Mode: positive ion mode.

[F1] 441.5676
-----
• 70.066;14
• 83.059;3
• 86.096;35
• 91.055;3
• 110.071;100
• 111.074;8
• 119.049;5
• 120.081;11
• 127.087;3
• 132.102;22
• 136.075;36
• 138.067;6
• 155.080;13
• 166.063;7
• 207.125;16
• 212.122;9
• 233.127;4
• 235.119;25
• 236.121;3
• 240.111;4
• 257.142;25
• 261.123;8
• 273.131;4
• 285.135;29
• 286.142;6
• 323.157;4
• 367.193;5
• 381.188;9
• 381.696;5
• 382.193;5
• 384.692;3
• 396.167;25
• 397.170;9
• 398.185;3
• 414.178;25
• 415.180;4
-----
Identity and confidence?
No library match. Formula: undetermined. By mass alone: 132.102 C6H14NO2+, 120.081 C8H10N+, 86.096 C5H12N+, 70.066 C4H8N+. tR 4.1 min.

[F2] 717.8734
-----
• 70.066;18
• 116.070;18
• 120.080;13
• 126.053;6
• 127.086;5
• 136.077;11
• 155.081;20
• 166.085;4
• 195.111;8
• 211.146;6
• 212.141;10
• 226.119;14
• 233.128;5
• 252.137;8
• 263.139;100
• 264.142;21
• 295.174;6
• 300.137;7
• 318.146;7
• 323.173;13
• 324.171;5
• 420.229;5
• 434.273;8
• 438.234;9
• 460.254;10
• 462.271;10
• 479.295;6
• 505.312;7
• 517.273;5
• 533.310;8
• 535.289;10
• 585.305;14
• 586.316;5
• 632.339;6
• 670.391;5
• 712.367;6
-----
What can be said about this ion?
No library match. Formula: undetermined. By mass alone: 120.080 C8H10N+, 116.070 C5H10NO2+, 70.066 C4H8N+. tR 4.1 min.

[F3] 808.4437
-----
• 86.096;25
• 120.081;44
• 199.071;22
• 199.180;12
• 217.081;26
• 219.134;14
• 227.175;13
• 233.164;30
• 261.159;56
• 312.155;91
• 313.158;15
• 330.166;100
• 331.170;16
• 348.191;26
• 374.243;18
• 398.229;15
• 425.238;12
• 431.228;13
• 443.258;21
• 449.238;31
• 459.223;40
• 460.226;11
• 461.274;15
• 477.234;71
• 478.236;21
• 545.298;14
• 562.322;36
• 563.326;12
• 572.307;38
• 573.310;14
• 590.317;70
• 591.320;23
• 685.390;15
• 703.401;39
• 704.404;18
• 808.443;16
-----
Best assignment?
Fragment formulas: 703.401 C35H55N6O9+, 374.243 C21H32N3O3+, 261.159 C15H21N2O2+, 233.164 C14H21N2O+, 120.081 C8H10N+, 86.096 C5H12N+. Ion C38H62N7O12+, likely [M+H]+ of C38H61N7O12; structure open. Estimated probability 0.87. tR 4.2 min.

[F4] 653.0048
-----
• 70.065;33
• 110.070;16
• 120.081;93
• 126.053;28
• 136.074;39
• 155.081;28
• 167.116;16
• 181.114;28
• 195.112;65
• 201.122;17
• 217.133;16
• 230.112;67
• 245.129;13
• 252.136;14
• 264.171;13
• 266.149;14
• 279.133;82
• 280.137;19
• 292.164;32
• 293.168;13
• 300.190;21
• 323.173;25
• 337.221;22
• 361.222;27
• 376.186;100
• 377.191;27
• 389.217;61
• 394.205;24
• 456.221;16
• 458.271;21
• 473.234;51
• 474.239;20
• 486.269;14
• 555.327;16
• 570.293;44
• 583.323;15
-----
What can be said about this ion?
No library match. Formula: undetermined. By mass alone: 120.081 C8H10N+, 70.065 C4H8N+. tR 4.2 min.

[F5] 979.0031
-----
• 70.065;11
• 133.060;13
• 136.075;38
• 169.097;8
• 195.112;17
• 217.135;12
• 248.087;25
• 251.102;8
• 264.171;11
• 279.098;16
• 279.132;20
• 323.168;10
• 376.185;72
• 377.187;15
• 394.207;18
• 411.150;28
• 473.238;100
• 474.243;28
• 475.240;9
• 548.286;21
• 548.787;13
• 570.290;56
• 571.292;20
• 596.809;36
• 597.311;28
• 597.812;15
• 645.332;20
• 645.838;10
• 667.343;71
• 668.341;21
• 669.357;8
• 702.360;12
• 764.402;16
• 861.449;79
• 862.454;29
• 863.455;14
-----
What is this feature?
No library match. Formula: undetermined. By mass alone: 70.065 C4H8N+. tR 4.2 min.

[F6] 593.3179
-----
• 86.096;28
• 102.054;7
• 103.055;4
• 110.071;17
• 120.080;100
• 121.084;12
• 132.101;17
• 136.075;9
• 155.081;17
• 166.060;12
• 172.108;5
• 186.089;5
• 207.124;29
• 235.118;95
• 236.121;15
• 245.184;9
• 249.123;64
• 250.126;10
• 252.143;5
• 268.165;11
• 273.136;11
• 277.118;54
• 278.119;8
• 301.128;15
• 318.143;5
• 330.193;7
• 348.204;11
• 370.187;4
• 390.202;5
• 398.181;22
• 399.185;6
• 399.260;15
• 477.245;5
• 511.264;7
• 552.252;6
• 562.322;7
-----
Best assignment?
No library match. Formula: undetermined. By mass alone: 120.080 C8H10N+, 102.054 C4H8NO2+, 86.096 C5H12N+. tR 4.3 min.

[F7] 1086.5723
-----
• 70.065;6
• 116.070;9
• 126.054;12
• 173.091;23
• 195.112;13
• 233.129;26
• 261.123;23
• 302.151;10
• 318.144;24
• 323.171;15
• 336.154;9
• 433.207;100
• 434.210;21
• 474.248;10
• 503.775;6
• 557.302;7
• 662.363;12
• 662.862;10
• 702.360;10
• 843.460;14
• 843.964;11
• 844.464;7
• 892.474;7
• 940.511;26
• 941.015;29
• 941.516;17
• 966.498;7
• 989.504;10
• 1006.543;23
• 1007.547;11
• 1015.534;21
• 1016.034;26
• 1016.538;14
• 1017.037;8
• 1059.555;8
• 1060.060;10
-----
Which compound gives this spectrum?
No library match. Formula: undetermined. Mass differences fit C6H10O4 to 940.511. By mass alone: 173.091 C7H13N2O3+, 116.070 C5H10NO2+, 70.065 C4H8N+. tR 4.3 min.

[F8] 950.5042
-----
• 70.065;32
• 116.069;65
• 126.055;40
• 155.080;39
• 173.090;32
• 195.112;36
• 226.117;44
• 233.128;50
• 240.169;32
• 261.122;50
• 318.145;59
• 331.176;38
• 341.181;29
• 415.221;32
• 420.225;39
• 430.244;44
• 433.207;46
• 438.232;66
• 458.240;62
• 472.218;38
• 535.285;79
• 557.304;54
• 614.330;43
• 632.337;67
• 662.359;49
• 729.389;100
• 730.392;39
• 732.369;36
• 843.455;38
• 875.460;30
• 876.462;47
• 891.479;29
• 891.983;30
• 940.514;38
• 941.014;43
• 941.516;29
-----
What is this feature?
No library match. Formula: undetermined. By mass alone: 126.055 C6H8NO2+, 116.069 C5H10NO2+, 70.065 C4H8N+. tR 4.3 min.

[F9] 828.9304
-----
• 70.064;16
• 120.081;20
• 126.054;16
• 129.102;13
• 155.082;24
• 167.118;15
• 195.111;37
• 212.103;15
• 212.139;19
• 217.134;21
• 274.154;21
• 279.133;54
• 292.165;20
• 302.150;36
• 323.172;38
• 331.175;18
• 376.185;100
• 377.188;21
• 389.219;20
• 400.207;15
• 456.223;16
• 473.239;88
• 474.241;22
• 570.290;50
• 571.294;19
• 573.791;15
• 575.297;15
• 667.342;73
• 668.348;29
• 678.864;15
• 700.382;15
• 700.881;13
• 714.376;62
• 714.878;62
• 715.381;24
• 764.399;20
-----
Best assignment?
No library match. Formula: undetermined. By mass alone: 167.118 C9H15N2O+, 120.081 C8H10N+, 70.064 C4H8N+. tR 4.3 min.

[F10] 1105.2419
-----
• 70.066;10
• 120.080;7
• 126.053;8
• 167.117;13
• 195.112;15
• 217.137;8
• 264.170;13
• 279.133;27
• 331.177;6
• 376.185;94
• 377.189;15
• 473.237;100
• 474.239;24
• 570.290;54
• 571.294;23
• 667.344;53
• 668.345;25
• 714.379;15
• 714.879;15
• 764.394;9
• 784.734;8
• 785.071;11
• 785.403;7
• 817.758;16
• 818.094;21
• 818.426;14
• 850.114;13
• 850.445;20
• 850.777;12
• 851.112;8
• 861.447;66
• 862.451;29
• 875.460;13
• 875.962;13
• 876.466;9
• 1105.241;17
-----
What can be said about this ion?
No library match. Formula: undetermined. By mass alone: 120.080 C8H10N+, 70.066 C4H8N+. tR 4.3 min.

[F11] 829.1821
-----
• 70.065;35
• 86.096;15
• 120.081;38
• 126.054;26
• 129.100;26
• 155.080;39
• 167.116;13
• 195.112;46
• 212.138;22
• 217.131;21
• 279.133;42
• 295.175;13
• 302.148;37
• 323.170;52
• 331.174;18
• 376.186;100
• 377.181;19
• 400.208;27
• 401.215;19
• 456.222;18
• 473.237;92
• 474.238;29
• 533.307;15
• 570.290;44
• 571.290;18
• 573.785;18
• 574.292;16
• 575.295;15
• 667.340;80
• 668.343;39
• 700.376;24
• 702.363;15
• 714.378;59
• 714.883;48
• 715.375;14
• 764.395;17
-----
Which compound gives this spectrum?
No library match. Formula: undetermined. By mass alone: 120.081 C8H10N+, 86.096 C5H12N+, 70.065 C4H8N+. tR 4.4 min.

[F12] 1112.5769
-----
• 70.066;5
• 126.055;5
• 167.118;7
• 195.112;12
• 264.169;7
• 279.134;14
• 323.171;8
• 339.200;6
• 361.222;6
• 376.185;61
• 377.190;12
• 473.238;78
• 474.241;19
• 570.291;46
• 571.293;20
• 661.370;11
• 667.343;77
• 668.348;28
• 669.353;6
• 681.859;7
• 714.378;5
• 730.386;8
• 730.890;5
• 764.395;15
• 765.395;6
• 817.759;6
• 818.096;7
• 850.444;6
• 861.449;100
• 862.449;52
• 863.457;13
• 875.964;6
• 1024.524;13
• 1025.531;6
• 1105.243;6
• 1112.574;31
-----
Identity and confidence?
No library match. Formula: undetermined. By mass alone: 167.118 C9H15N2O+, 126.055 C6H8NO2+. tR 4.4 min.

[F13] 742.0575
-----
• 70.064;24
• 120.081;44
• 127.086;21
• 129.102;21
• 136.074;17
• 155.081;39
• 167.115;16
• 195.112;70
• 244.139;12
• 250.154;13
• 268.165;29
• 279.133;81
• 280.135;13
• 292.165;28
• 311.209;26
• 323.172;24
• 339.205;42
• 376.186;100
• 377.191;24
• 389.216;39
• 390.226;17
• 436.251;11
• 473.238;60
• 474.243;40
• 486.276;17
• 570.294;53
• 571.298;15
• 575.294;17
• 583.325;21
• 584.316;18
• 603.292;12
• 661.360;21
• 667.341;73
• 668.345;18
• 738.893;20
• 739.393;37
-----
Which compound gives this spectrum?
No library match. Formula: undetermined. By mass alone: 120.081 C8H10N+, 70.064 C4H8N+. tR 4.4 min.

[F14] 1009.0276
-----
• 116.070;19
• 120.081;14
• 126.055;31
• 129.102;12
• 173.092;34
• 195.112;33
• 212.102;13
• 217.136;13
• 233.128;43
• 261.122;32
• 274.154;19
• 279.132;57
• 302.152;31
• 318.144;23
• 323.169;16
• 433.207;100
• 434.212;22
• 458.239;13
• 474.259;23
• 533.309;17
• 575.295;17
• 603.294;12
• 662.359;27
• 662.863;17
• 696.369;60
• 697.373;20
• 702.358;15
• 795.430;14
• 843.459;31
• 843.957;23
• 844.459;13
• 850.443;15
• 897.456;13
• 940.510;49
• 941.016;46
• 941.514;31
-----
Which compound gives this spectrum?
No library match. Formula: undetermined. By mass alone: 126.055 C6H8NO2+, 120.081 C8H10N+, 116.070 C5H10NO2+. tR 4.4 min.

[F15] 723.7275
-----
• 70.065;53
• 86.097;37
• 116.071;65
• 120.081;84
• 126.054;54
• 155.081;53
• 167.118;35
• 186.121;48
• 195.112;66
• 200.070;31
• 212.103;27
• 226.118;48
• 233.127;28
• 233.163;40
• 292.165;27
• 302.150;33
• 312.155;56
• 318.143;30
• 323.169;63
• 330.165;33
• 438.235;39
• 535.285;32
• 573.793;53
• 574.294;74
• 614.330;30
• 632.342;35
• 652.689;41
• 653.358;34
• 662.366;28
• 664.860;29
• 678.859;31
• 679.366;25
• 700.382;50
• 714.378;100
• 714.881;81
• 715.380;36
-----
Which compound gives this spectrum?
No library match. Formula: undetermined. By mass alone: 167.118 C9H15N2O+, 120.081 C8H10N+, 116.071 C5H10NO2+, 86.097 C5H12N+, 70.065 C4H8N+. tR 4.4 min.

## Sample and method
Sample origin: Homo sapiens
Instrument: maXis
Preparation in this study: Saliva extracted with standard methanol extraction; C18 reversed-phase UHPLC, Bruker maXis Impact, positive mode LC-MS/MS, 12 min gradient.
Time: time point 9
Extract: methanol
Material: saliva
Title: SEED - Saliva Metabolomics
Repository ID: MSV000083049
